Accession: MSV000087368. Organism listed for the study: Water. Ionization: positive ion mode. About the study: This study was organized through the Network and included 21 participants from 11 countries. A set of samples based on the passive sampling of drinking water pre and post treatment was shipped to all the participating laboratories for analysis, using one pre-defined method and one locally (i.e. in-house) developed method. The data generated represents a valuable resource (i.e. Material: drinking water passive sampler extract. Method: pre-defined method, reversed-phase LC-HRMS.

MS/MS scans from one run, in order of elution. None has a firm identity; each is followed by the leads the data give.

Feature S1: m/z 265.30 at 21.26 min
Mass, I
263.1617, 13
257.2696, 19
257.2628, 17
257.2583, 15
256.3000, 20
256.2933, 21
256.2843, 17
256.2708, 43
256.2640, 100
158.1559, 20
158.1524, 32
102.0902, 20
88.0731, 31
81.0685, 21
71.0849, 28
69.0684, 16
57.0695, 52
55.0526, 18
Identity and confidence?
By mass alone: 57.0695 C4H9+. Formula: undetermined. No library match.

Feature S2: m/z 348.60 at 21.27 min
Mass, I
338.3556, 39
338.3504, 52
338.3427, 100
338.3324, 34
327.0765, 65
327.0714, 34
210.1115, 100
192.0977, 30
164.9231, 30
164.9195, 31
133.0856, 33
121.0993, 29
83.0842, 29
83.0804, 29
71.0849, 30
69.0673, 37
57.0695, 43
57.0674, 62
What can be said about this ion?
By mass alone: 133.0856 C6H13O3+, 57.0695 C4H9+. Formula: undetermined. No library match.

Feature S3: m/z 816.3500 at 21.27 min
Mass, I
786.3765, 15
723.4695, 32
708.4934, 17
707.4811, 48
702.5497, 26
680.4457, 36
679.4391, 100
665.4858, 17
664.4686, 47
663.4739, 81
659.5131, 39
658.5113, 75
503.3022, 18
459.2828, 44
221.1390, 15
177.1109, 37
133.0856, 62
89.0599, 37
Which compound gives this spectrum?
By mass alone: 133.0856 C6H13O3+, 89.0599 C4H9O2+. Formula: undetermined. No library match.
